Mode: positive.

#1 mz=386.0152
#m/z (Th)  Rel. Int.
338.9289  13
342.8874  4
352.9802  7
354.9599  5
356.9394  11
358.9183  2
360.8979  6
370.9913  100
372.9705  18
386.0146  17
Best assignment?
Reads as inorganic or metal-containing ion. (p = 0.80). tR 4.3 min.

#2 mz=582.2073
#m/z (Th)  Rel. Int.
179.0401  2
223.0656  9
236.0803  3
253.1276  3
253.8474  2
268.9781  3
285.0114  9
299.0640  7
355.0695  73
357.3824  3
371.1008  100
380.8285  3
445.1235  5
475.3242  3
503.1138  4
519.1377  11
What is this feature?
Reads as siloxane background ion. (p = 0.95). tR 2.5 min.

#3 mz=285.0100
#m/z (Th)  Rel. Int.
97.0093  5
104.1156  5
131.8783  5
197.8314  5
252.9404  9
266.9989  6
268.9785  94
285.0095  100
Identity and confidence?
Reads as inorganic or metal-containing ion. (p = 0.65). tR 3.7 min.

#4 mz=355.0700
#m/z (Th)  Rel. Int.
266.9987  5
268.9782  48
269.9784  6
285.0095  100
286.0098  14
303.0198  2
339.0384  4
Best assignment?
Reads as siloxane background ion. (p = 0.95). tR 3.8 min.

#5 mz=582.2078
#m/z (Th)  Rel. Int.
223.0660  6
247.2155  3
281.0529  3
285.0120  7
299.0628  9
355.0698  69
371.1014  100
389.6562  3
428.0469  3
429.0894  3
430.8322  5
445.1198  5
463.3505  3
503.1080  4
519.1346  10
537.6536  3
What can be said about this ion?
Reads as siloxane background ion. (p = 0.95). tR 1.8 min.

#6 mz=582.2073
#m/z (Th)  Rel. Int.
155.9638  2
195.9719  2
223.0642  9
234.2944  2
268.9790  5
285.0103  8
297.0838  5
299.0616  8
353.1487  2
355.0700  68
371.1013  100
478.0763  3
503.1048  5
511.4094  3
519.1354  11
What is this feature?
Reads as siloxane background ion. (p = 0.95). tR 2.0 min.

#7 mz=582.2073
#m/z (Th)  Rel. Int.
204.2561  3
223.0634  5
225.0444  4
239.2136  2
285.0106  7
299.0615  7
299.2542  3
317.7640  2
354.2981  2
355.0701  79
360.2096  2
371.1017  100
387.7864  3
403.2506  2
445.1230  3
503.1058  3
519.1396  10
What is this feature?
Reads as siloxane background ion. (p = 0.95). tR 2.1 min.

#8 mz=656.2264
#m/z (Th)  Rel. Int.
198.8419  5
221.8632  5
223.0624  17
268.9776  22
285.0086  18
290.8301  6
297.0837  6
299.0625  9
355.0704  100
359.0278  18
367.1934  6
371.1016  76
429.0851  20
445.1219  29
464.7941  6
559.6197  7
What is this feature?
Reads as siloxane background ion. (p = 0.95). tR 3.9 min.

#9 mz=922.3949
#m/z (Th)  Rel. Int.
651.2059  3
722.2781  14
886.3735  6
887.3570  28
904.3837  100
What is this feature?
Losses from the precursor: H2O to 904.3837, H2O + NH3 to 887.3570. Formula: undetermined. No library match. tR 6.2 min.

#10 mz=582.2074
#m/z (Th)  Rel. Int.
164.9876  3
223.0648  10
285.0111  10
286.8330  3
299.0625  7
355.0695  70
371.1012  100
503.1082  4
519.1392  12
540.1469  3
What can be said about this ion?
Reads as siloxane background ion. (p = 0.95). tR 3.0 min.

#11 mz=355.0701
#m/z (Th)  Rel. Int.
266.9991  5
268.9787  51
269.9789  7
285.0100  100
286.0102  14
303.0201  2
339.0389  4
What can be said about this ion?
Reads as siloxane background ion. (p = 0.95). tR 3.7 min.

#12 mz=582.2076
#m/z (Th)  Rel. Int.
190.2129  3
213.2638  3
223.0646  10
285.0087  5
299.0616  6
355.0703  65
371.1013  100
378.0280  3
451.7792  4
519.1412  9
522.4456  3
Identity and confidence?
Reads as siloxane background ion. (p = 0.95). tR 3.1 min.

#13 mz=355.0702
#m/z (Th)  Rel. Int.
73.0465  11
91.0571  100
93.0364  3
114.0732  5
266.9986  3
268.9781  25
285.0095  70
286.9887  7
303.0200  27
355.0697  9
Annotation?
Reads as siloxane background ion. (p = 0.95). tR 3.6 min.

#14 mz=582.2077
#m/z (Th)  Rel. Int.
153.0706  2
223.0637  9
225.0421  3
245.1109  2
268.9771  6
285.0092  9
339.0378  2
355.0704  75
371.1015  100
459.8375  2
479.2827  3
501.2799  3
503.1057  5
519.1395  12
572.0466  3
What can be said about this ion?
Reads as siloxane background ion. (p = 0.95). tR 3.2 min.

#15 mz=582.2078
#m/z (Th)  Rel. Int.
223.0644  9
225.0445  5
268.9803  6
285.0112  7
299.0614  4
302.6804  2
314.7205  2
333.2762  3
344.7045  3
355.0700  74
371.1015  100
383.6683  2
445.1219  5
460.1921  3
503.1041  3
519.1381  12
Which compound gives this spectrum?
Reads as siloxane background ion. (p = 0.95). tR 1.7 min.

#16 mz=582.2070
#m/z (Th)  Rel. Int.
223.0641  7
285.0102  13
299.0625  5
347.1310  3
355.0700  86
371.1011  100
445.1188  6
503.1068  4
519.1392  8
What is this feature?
Reads as siloxane background ion. (p = 0.95). tR 3.4 min.

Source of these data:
Source: Cyanobacteria
Instrument: LTQ Orbitrap Elite
Preparation in this study: LTQ Orbitrap Elite, high-resolution Orbitrap readout; targeted and DDA MS2 and MS3 with HCD and CID fragmentation.
Material: toronamide
Run type: standard
Method: DDA MS3
Data set: Toronamide high-resolution MS2 and MS3
